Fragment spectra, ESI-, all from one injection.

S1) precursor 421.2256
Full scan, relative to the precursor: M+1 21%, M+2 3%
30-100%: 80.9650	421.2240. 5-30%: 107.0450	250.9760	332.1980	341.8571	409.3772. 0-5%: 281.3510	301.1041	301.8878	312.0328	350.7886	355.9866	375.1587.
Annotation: Tentatively Docusate, CCCCC(CC)COC(=O)CC(C(=O)OCC(CC)CCCC)S(=O)(=O)O (C20H38O7S, [M-H]-). Observed at 450 s. Energy setting: 15.

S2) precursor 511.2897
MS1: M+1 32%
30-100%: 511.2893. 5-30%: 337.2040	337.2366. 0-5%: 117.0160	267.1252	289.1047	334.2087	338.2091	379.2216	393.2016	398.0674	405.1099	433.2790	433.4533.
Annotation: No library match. Ranked ion formulas (unconfirmed): C29H37F2N4O2- (73% of fragment height). Observed at 420 s. Energy setting: 15.

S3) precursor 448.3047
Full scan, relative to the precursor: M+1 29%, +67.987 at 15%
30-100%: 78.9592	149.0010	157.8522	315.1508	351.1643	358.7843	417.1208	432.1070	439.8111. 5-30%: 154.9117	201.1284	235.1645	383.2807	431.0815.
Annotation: Tentative composition C26H42NO5-. This scan alone may not settle the call. Observed at 460 s. Energy setting: 15.

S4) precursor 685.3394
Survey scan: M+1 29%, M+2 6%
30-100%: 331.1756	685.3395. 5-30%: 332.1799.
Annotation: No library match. Ranked ion formulas (unconfirmed): C41H49O9- (78% of fragment height); C34H53O14- (78% of fragment height). Observed at 414 s. Energy setting: 15.

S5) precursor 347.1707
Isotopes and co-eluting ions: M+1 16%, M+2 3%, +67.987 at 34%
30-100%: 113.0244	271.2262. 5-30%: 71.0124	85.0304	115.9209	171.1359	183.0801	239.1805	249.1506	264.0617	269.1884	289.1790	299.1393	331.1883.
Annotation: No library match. No confident formula. Observed at 447 s. Energy setting: 15.

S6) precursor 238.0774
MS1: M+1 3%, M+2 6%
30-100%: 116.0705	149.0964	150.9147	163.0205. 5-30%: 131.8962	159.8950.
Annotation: Likely multiply charged ion. This ion alone may not settle the call. (p = 0.90). Observed at 432 s. Energy setting: 15.

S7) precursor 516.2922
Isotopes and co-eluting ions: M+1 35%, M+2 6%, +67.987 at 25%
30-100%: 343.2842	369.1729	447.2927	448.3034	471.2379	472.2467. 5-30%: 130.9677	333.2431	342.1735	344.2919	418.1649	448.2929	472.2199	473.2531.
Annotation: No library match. Ranked ion formulas (unconfirmed): C24H42N3O9- (71% of fragment height). Losses from the precursor: C2H7N to 471.2379. Observed at 437 s. Energy setting: 15.

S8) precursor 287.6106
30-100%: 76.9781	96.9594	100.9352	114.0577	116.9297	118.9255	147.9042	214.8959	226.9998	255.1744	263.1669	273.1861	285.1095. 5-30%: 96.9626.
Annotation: Likely multiply charged ion. This ion alone may not settle the call. (p = 0.90). Observed at 431 s. Energy setting: 15.

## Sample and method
MS platform: Waters SYNAPT G2-S
